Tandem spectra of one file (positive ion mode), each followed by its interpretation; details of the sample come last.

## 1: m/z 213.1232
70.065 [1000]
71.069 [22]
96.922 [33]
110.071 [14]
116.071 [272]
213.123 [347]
[M+H]+ of C10H16N2O3; a weak lead is Pro-Pro, O=C(O)C1CCCN1C(=O)C1CCCN1 or something close to it. Likely class: Carboxylic acids and derivatives. Eluted at 20 s.
Annotated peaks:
- 213.123 C10H17N2O3+ (precursor)
- 116.071 C5H10NO2+ loss of C5H7NO
- 70.065 C4H8N+
Candidates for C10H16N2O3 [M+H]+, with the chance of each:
- Pro-Pro, O=C(O)C1CCCN1C(=O)C1CCCN1: 0.48
- none of these: 0.52

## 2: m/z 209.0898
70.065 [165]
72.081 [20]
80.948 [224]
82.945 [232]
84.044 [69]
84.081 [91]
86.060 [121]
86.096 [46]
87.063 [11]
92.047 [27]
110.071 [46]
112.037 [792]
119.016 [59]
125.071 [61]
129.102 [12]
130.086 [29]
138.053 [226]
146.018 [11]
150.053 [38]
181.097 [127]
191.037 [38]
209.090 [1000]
Ion formula probably C8H14N2NaO3+. Likely class: Carboxylic acids and derivatives. Eluted at 28 s.
Annotated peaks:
- 209.090 C8H14N2NaO3+ (precursor)
- 150.053 C6H9NNaO2+ loss of C2H5NO
- 138.053 C5H9NNaO2+ loss of C3H5NO
- 125.071 C6H9N2O+ loss of C2H5NaO2
- 112.037 C3H7NNaO2+ loss of C5H7NO
- 86.096 C5H12N+
- 86.060 C4H8NO+
- 84.081 C5H10N+
- 84.044 C4H6NO+
- 70.065 C4H8N+
Candidates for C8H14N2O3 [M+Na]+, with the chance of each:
- Alanyl-proline, CC(N)C(=O)N1CCCC1C(=O)O: 0.46
- none of these: 0.54

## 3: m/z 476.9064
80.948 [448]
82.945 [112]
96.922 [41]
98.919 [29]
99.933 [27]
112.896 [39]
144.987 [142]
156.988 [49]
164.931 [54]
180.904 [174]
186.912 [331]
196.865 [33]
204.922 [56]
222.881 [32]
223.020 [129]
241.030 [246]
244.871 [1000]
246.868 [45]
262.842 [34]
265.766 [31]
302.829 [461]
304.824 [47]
Reads as inorganic or metal-containing ion. Eluted at 17 s.

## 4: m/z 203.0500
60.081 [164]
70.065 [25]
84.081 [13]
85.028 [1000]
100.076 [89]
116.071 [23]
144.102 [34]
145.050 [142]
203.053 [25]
Small ions: 100.076 C5H10NO+, 85.028 C4H5O2+, 60.081 C3H10N+. Often a marker: 85.028 (the acylcarnitine marker); isomers are possible. Formula: undetermined. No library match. Eluted at 26 s.

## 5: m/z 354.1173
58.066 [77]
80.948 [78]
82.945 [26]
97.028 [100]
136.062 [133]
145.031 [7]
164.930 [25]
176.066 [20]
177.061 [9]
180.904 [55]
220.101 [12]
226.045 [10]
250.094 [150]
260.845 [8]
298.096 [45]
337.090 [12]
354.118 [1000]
Small ions: 136.062 C5H6N5+, 97.028 C5H5O2+, 58.066 C3H8N+. Often a marker: 136.062 (protonated adenine); isomers are possible. Tentative formulas, best first: C15H17N5NaO4+ (55% of fragment height). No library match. Eluted at 20 s.

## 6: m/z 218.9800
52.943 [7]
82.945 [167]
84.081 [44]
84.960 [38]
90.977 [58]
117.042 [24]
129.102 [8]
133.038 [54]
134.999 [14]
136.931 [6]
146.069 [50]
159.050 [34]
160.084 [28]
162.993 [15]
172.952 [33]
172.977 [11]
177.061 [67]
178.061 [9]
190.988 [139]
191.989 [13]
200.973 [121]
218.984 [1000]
Reads as inorganic or metal-containing ion. A better scan would help confirm this. Eluted at 15 s.

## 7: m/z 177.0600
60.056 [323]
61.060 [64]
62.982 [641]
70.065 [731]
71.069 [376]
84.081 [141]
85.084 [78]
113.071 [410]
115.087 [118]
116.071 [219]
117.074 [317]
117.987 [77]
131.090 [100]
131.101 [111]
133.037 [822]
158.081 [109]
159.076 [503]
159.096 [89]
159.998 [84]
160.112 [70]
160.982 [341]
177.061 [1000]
Formula: undetermined. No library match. Eluted at 17 s.

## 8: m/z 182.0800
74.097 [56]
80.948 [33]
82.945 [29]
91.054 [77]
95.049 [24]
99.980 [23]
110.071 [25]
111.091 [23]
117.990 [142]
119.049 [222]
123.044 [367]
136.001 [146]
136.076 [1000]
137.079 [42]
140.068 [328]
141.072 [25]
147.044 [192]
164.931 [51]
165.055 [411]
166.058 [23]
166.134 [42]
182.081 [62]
[M+H]+ of C9H11NO3; best candidate, uncertain: Tyrosine, NC(Cc1ccc(O)cc1)C(=O)O. Likely class: Carboxylic acids and derivatives. Eluted at 21 s.
Annotated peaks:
- 182.081 C9H12NO3+ (precursor)
- 165.055 C9H9O3+ loss of NH3
- 147.044 C9H7O2+ loss of H2O + NH3
- 136.076 C8H10NO+ loss of CH2O2
- 123.044 C7H7O2+ loss of C2H5NO
- 119.049 C8H7O+ loss of CH5NO2
- 91.054 C7H7+ loss of C2H5NO3
Candidates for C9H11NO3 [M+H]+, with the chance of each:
- Tyrosine, NC(Cc1ccc(O)cc1)C(=O)O: 0.60
- none of these: 0.40

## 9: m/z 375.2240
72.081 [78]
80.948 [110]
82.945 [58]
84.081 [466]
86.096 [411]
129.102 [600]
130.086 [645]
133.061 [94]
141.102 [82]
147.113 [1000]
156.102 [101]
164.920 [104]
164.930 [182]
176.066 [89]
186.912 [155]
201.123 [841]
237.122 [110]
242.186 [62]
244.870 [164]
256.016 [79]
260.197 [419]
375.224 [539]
[M+H]+ of C16H30N4O6; a weak lead is aspartylisoleucyllysine, CCC(C)C(NC(=O)C(N)CC(=O)O)C(=O)NC(CCCCN)C(=O)O or something close to it. Likely class: Polypeptides. Eluted at 29 s.
Annotated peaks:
- 375.224 C16H31N4O6+ (precursor)
- 260.197 C12H26N3O3+
- 242.186 C12H24N3O2+
- 201.123 C9H17N2O3+
- 156.102 C8H14NO2+
- 147.113 C6H15N2O2+
- 141.102 C7H13N2O+
- 133.061 C4H9N2O3+
- 130.086 C6H12NO2+
- 129.102 C6H13N2O+
- 86.096 C5H12N+
- 84.081 C5H10N+
- 72.081 C4H10N+
Candidates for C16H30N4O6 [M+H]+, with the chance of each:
- aspartylisoleucyllysine, CCC(C)C(NC(=O)C(N)CC(=O)O)C(=O)NC(CCCCN)C(=O)O: 0.06
- aspartylleucyllysine, CC(C)CC(NC(=O)C(N)CC(=O)O)C(=O)NC(CCCCN)C(=O)O: 0.04
- none of these: 0.90

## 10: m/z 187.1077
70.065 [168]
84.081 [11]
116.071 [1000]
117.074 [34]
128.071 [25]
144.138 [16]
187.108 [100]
Likely Alanyl-proline, CC(N)C(=O)N1CCCC1C(=O)O or a close isomer (C8H14N2O3, [M+H]+). Likely class: Carboxylic acids and derivatives. Eluted at 27 s.
Annotated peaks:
- 187.108 C8H15N2O3+ (precursor)
- 116.071 C5H10NO2+ loss of C3H5NO
- 70.065 C4H8N+
Candidates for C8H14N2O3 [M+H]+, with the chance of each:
- Alanyl-proline, CC(N)C(=O)N1CCCC1C(=O)O: 0.74
- none of these: 0.26

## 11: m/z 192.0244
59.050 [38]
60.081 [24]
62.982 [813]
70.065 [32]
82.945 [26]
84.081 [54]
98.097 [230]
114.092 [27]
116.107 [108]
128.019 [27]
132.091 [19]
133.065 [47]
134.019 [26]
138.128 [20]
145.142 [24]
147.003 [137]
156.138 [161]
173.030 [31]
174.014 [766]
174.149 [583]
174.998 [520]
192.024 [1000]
Neutral losses: NH3 to 174.998, H2O to 174.014, CH3NO to 147.003, C5H7NO3 to 62.982. Formula: undetermined. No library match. Eluted at 18 s.

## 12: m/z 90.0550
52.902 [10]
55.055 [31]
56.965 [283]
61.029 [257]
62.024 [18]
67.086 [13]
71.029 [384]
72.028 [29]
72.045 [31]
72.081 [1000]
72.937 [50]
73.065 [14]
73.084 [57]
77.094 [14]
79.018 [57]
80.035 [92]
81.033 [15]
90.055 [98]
Ion formula C3H8NO2+; adduct and structure open. Much of the strong signal is not assigned to this ion. Eluted at 25 s.

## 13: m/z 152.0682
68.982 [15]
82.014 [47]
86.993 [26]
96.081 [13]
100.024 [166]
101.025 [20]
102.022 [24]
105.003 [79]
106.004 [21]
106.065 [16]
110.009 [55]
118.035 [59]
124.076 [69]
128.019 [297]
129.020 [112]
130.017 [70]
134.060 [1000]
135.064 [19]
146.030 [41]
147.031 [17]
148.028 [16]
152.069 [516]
Ion formula probably C8H10NO2+. Eluted at 17 s.
Annotated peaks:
- 152.069 C8H10NO2+ (precursor)
- 134.060 C8H8NO+ loss of H2O
- 124.076 C7H10NO+ loss of CO
Candidates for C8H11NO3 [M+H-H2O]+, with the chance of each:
- pyridoxine, Cc1ncc(CO)c(CO)c1O: 0.12
- none of these: 0.88

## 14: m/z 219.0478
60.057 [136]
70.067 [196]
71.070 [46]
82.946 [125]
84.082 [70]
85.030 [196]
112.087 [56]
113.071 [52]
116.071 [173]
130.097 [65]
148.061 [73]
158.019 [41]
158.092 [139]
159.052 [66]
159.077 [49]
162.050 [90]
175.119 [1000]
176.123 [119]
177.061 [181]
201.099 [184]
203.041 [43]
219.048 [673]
Formula: undetermined. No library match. Eluted at 24 s.

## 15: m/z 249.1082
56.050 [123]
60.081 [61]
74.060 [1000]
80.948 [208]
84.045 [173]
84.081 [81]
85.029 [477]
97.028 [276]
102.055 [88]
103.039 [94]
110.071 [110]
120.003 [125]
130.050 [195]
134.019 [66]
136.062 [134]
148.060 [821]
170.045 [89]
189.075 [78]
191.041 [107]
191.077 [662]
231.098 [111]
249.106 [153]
Ion C9H17N2O6+, likely [M+H]+ of C9H16N2O6; structure open. Likely class: Carboxylic acids and derivatives. Eluted at 23 s.
Annotated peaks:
- 249.106 C9H17N2O6+ (precursor)
- 231.098 C9H15N2O5+ loss of H2O
- 189.075 C8H13O5+ loss of CH4N2O
- 170.045 C7H8NO4+ loss of C2H9NO2
- 148.060 C5H10NO4+
- 130.050 C5H8NO3+
- 103.039 C4H7O3+
- 102.055 C4H8NO2+
- 97.028 C5H5O2+
- 85.029 C4H5O2+
- 84.081 C5H10N+
- 84.045 C4H6NO+
- 74.060 C3H8NO+
- 60.081 C3H10N+
- 56.050 C3H6N+
Candidates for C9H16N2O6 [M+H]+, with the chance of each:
- Thr-Glu, CC(O)C(N)C(=O)NC(CCC(=O)O)C(=O)O: 0.22
- gamma-glutamylthreonine, CC(O)C(NC(=O)CCC(N)C(=O)O)C(=O)O: 0.04
- none of these: 0.74

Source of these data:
Source given for the study: food fermentation metagenome
Mass spectrometer: Q Exactive
Preparation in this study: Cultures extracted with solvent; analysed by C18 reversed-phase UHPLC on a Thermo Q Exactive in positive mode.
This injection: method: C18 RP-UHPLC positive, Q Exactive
Data set: cheese cultures - Jan 2018
Accession: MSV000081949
